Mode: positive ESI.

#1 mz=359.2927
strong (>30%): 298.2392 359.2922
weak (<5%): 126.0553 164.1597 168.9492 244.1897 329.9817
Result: Tentative formulas, best first: C19H39N2O4+ (66% of fragment height). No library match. RT 2.9 min.

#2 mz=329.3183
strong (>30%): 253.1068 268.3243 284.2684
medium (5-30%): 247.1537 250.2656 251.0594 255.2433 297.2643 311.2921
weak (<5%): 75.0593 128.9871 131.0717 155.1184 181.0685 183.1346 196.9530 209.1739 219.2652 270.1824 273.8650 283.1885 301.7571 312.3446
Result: Best ion formula, uncertain: C19H41N2O2+. A better scan would help confirm this. RT 3.5 min.

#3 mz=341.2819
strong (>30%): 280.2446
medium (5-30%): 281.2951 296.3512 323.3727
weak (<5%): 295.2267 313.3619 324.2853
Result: Best ion formula, uncertain: C19H37N2O3+. A better scan would help confirm this. Much of the strong signal is not assigned to this ion. RT 4.0 min.

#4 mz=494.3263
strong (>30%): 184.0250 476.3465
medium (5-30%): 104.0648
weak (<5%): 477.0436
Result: Best ion formula, uncertain: C24H49NO7P+. Much of the strong signal is not assigned to this ion. RT 6.7 min.

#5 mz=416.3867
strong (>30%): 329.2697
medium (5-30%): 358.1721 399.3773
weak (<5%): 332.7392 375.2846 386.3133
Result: Tentative formulas, best first: C23H50N3O3+ (33% of fragment height). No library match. RT 6.7 min.

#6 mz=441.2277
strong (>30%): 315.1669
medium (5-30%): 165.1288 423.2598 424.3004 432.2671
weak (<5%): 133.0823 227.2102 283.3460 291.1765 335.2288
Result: By mass alone: 165.1288 C11H17O+. Tentative formulas, best first: C19H38O9P+ (31% of fragment height). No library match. RT 7.2 min.

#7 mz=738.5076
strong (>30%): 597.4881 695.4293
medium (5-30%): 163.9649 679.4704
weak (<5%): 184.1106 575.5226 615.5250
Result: Best ion formula, uncertain: C39H74NNaO8P+. Much of the strong signal is not assigned to this ion. RT 19.5 min.

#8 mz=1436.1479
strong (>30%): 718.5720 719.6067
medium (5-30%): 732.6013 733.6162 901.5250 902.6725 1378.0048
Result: Best ion formula, uncertain: C80H161N2O14P2+. This ion alone may not settle the call. Much of the strong signal is not assigned to this ion. RT 21.5 min.

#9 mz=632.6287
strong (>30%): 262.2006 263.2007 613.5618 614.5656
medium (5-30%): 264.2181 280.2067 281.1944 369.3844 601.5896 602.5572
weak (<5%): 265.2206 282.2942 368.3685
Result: Best ion formula, uncertain: C42H80NO2+. What was isolated is the M+2 isotope of that ion. RT 24.9 min.

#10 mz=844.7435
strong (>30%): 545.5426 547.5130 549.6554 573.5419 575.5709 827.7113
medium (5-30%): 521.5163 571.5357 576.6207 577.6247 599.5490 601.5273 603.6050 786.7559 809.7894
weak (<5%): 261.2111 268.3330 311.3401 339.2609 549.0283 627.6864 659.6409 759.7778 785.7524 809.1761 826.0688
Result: Best ion formula, uncertain: C53H98NO6+. RT 27.0 min.

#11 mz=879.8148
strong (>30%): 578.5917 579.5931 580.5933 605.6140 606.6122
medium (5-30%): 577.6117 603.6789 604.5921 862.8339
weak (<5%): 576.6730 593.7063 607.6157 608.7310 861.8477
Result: Best ion formula, uncertain: C54H107N2O6+. This ion alone may not settle the call. RT 28.3 min.
Fragment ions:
  578.5917 C38H76NO2+

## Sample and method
Organism or sample type: Homo sapiens
Mass spectrometer: LTQ Orbitrap Velos
Material: cells
Strain: HEK293T
Time: 48 h
Title: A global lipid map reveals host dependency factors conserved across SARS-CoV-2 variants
